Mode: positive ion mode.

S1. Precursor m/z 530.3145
- 135.109 <11.1>
- 138.016 <17.2>
- 149.128 <7.4>
- 156.027 <100.0>
- 159.112 <8.0>
- 160.055 <19.4>
- 189.159 <7.7>
- 211.144 <7.5>
- 215.176 <23.1>
- 229.156 <13.3>
- 321.257 <18.0> (C24H33+)
- 322.259 <9.5> (C16H36NO5+)
- 339.266 <34.9>
- 340.271 <19.5>
- 358.167 <7.7>
- 379.300 <9.8>
- 397.311 <11.6>
- 415.317 <14.2>
- 464.285 <8.0>
- 494.294 <91.0> (C27H44NO5S+)
- 495.297 <20.8>
- 518.201 <10.3>
Call: Likely formula C27H47NO7S ([M+H]+, ion C27H48NO7S+). Class: Steroids and steroid derivatives. A better scan would help confirm this. Retention time: 328 s.
Structure candidates for C27H47NO7S [M+H]+, most likely first: CC(CCC(=O)NC(CO)CS(=O)(=O)O)C1CCC2C3CCC4CC(O)CCC4(C)C3CC(O)C12C: 0.11; CC(CCC(=O)NC(CO)CS(=O)(=O)O)C1CCC2C3C(O)CC4CC(O)CCC4(C)C3CCC12C (in silico): 0.06; CC(CCC(=O)NCC(O)CS(=O)(=O)O)C1CCC2C3C(O)CC4CC(O)CCC4(C)C3CCC12C (in silico): 0.03; not listed: 0.80

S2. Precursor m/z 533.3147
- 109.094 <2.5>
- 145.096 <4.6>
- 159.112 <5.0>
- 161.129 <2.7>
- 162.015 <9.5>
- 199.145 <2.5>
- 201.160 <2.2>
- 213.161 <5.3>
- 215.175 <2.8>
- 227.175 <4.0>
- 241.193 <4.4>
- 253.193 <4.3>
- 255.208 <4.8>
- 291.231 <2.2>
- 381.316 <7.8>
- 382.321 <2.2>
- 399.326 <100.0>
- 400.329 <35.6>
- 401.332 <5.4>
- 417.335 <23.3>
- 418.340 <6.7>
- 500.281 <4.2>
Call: Ion formula C27H49O8S+; adduct and structure open. A better scan would help confirm this. Retention time: 337 s.

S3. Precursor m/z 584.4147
- 236.148 <2.7>
- 297.125 <4.1>
- 303.264 <3.3>
- 331.262 <4.0>
- 558.018 <2.2>
- 566.405 <100.0> (C32H56NO7+)
- 567.408 <38.7>
- 568.410 <9.9>
- 584.415 <58.5> (C32H58NO8+ precursor)
Call: Likely formula C32H57NO8 ([M+H]+, ion C32H58NO8+). Retention time: 331 s.

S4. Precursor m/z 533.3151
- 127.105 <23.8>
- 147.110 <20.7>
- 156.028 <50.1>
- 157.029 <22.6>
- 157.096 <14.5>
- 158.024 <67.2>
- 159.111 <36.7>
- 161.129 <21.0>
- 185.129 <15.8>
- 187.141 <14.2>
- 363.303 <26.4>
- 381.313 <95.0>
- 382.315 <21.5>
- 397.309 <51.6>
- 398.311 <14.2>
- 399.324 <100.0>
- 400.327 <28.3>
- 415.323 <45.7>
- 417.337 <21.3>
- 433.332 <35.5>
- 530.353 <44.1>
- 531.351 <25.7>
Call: Tentative composition C27H49O8S+. Some main peaks are unassigned, so the spectrum may be mixed. Retention time: 307 s.

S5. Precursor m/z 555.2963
- 184.071 <2.5>
- 439.317 <4.1>
- 457.330 <15.5> (C27H46NaO4+)
- 458.334 <5.6>
- 475.340 <100.0> (C27H48NaO5+)
- 476.342 <28.6>
- 477.346 <4.9>
- 538.376 <9.9>
- 539.377 <3.5>
Call: Likely formula C27H48O8S ([M+Na]+, ion C27H48NaO8S+). Class: Steroids and steroid derivatives. A better scan would help confirm this. Retention time: 338 s.

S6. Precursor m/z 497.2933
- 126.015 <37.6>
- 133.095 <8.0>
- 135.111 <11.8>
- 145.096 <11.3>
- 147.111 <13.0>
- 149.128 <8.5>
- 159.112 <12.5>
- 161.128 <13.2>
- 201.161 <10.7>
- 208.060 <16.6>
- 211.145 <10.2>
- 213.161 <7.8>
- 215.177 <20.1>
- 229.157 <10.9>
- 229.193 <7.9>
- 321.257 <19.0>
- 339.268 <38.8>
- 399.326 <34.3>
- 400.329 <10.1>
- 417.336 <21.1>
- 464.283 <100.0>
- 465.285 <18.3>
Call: Ion formula C27H45O6S+; adduct and structure open. A better scan would help confirm this. Some main peaks are unassigned, so the spectrum may be mixed. Retention time: 334 s.

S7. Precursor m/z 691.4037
- 86.088 <20.0>
- 120.073 <97.0>
- 121.077 <8.6>
- 171.107 <22.0>
- 205.093 <22.4> (C6H13N4O4+)
- 215.135 <15.6>
- 233.163 <14.4>
- 243.133 <68.6> (C11H19N2O4+)
- 244.136 <10.3>
- 261.155 <19.2> (C10H21N4O4+)
- 273.161 <15.1>
- 318.181 <100.0> (C17H24N3O3+)
- 319.183 <29.5>
- 356.216 <10.7>
- 403.271 <20.7> (C22H35N4O3+)
- 419.228 <8.4>
- 431.267 <16.5>
- 447.226 <24.7> (C24H33NO7+•)
- 532.313 <9.5> (C27H42N5O6+)
- 560.308 <17.2> (C28H42N5O7+)
- 561.307 <11.0>
- 691.405 <27.2> (C34H55N6O9+ precursor)
Call: Tentative composition C34H55N6O9+. Retention time: 280 s.

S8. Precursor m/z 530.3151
- 135.111 <4.4>
- 138.016 <14.9>
- 147.111 <5.5>
- 149.127 <6.4>
- 156.027 <100.0>
- 157.029 <4.5>
- 158.024 <4.1>
- 159.112 <4.5>
- 161.128 <8.4>
- 175.144 <7.3>
- 177.123 <4.6>
- 189.160 <4.3>
- 201.160 <13.0>
- 215.176 <10.4>
- 238.072 <11.5> (C11H12NO5+)
- 318.135 <4.1>
- 321.257 <12.3> (C24H33+)
- 339.267 <25.5> (C24H35O+)
- 340.271 <7.3>
- 494.293 <47.9> (C27H44NO5S+)
- 495.296 <15.9>
- 496.295 <4.8>
Call: Likely formula C27H47NO7S ([M+H]+, ion C27H48NO7S+). Class: Steroids and steroid derivatives. A better scan would help confirm this. Retention time: 296 s.
Structure candidates for C27H47NO7S [M+H]+, most likely first: CC(CCC(=O)NC(CO)CS(=O)(=O)O)C1CCC2C3CCC4CC(O)CCC4(C)C3CC(O)C12C: 0.11; CC(CCC(=O)NC(CO)CS(=O)(=O)O)C1CCC2C3C(O)CC4CC(O)CCC4(C)C3CCC12C (in silico): 0.06; CC(CCC(=O)NCC(O)CS(=O)(=O)O)C1CCC2C3C(O)CC4CC(O)CCC4(C)C3CCC12C (in silico): 0.03; not listed: 0.80

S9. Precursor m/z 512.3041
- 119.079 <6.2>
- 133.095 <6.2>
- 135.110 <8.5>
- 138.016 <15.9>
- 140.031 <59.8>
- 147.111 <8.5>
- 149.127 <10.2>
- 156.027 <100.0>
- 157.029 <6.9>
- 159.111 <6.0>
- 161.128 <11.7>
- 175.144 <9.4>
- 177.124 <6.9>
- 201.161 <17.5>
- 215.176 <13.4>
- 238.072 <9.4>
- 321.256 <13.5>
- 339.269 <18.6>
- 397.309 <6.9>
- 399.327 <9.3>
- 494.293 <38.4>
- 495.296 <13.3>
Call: Tentative composition C27H46NO6S+. Retention time: 320 s.

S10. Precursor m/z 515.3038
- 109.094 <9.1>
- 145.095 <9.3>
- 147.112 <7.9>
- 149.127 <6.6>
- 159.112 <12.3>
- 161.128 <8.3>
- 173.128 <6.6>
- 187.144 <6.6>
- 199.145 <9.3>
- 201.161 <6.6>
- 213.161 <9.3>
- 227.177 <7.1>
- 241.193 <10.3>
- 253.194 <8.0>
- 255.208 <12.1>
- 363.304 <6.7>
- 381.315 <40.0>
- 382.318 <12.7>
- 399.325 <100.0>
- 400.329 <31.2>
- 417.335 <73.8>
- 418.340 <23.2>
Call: Ion formula C27H47O7S+; adduct and structure open. A better scan would help confirm this. Retention time: 346 s.

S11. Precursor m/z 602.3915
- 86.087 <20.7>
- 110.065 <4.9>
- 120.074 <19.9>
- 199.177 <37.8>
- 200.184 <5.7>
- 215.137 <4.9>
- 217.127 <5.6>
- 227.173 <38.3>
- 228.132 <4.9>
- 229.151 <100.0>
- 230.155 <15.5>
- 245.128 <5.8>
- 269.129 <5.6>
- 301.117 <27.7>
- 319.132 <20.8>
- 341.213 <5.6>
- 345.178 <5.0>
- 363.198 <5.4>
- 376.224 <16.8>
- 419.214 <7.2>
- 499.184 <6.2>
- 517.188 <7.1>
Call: Tentative composition C32H52N5O6+. Retention time: 281 s.

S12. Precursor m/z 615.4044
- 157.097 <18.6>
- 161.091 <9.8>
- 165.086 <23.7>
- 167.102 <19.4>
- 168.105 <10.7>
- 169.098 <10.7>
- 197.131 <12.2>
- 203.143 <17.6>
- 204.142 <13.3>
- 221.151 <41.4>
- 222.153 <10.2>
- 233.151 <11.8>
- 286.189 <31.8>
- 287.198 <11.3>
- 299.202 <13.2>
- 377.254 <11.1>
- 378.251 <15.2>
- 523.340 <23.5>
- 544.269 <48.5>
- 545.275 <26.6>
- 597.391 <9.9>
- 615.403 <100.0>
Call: Small ions: 157.097 C7H13N2O2+. Retention time: 333 s.

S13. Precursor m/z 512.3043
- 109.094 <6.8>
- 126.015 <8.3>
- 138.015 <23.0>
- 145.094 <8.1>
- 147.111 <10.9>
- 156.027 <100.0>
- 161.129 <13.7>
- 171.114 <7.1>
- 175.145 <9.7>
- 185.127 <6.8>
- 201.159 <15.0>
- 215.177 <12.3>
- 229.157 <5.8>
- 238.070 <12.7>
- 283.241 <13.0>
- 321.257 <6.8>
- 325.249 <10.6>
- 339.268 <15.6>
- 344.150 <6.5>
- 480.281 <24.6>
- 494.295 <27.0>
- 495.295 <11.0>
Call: Tentative composition C27H46NO6S+. Some main peaks are unassigned, so the spectrum may be mixed. Retention time: 297 s.

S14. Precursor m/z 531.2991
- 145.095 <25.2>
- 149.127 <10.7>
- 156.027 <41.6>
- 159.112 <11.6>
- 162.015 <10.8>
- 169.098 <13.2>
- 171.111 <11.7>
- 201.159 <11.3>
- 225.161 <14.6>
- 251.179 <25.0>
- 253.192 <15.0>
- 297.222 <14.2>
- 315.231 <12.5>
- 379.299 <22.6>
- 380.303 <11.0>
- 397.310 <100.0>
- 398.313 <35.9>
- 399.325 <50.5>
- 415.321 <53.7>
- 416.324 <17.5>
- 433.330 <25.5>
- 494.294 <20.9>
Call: Ion formula C27H47O8S+; adduct and structure open. Retention time: 317 s.

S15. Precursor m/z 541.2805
- 443.314 <60.5> (C26H44NaO4+)
- 444.319 <27.5>
- 461.325 <100.0> (C26H46NaO5+)
- 462.325 <34.7>
- 463.338 <8.1>
- 479.328 <11.1>
- 538.247 <11.9>
- 539.256 <8.3>
Call: Likely CC(CCC(CCO)OS(=O)(=O)O)C1CCC2C3C(O)CC4CC(O)CCC4(C)C3CC(O)C12C or a close isomer (C26H46O8S, [M+Na]+). Class: Steroids and steroid derivatives. Retention time: 325 s.

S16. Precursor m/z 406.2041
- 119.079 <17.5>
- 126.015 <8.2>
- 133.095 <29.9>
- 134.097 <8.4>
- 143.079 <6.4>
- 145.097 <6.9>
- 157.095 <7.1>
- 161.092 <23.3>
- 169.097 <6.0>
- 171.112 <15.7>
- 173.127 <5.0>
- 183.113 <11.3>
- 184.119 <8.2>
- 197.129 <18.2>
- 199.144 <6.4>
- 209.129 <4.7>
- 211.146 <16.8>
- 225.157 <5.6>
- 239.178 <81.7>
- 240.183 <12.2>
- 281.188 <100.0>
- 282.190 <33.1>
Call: Small ions: 161.092 C6H13N2O3+, 145.097 C6H13N2O2+. Retention time: 278 s.

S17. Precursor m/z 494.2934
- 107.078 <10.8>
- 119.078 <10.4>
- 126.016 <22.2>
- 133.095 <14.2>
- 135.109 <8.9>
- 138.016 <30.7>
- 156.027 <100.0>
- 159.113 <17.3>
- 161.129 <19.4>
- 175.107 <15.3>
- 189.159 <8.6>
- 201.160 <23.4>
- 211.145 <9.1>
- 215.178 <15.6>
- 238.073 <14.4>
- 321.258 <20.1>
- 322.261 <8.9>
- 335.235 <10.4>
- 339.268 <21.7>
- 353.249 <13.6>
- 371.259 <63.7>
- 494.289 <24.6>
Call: Tentative composition C27H44NO5S+. May be an in-source fragment. Some main peaks are unassigned, so the spectrum may be mixed. Retention time: 296 s.

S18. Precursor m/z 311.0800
- 92.041 <16.3>
- 108.037 <38.1>
- 109.040 <2.9>
- 127.043 <3.7>
- 141.047 <4.2> (C6H9N2S+)
- 154.056 <9.9>
- 155.064 <5.5> (C7H11N2S+)
- 156.006 <33.2>
- 156.072 <100.0>
- 157.009 <2.0>
- 157.044 <2.2>
- 157.075 <6.8>
- 173.054 <8.2>
- 218.020 <7.7>
- 230.077 <4.5>
- 245.101 <9.4>
- 311.080 <14.1> (C12H15N4O4S+ precursor)
Call: Likely Sulfadimethoxine, COc1cc(NS(=O)(=O)c2ccc(N)cc2)nc(OC)n1 or a close isomer (C12H14N4O4S, [M+H]+). Retention time: 289 s.
Structure candidates for C12H14N4O4S [M+H]+, most likely first: Sulfadimethoxine, COc1cc(NS(=O)(=O)c2ccc(N)cc2)nc(OC)n1: 0.24; Sulfadoxine, COc1ncnc(NS(=O)(=O)c2ccc(N)cc2)c1OC: 0.11; sulphamoprine, COc1cc(OC)nc(NS(=O)(=O)c2ccc(N)cc2)n1: 0.03; not listed: 0.62

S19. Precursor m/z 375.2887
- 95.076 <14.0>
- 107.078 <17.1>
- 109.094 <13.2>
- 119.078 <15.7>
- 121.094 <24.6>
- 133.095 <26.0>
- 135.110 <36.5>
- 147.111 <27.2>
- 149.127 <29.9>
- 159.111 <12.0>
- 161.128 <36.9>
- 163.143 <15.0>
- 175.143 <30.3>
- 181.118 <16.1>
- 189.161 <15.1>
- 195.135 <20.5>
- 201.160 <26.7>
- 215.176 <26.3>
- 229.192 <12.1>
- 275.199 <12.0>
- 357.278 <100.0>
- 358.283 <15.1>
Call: Ion formula C24H39O3+; adduct and structure open. Some main peaks are unassigned, so the spectrum may be mixed. Retention time: 351 s.

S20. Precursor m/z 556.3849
- 236.147 <5.9>
- 275.237 <4.4> (C19H31O+)
- 303.231 <7.0> (C20H31O2+)
- 439.320 <2.6>
- 457.329 <7.7>
- 458.334 <2.5>
- 518.204 <2.9>
- 538.374 <100.0> (C30H52NO7+)
- 539.377 <37.9>
- 540.382 <6.8>
- 556.384 <44.2> (C30H54NO8+ precursor)
Call: Tentative composition C30H54NO8+. Retention time: 305 s.

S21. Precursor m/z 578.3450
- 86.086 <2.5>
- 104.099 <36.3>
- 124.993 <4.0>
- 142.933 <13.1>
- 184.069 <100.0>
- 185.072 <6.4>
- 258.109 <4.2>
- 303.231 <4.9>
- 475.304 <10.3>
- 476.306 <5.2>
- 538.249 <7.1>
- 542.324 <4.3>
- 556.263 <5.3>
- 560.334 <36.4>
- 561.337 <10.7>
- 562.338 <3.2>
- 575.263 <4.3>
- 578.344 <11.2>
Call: Tentative composition C28H53NO9P+. Retention time: 306 s.

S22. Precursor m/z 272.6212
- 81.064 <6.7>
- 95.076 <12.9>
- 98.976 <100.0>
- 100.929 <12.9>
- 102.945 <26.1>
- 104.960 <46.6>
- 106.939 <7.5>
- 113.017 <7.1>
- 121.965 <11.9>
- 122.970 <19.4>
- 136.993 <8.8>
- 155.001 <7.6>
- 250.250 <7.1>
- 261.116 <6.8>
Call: Reads as inorganic or metal-containing ion. Retention time: 284 s.

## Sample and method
Species: Kyphosus hawaiiensis
Acquired on: maXis
Preparation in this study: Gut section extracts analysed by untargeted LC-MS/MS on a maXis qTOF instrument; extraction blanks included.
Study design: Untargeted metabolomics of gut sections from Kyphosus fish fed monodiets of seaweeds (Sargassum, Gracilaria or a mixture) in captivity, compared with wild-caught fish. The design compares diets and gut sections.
Run details: treatment: Sargassum diet; setting: farmed; material: gut (foregut or midgut)
Data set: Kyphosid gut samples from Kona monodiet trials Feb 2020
Tags: fish, seaweed, digestion, metabolomics
Accession: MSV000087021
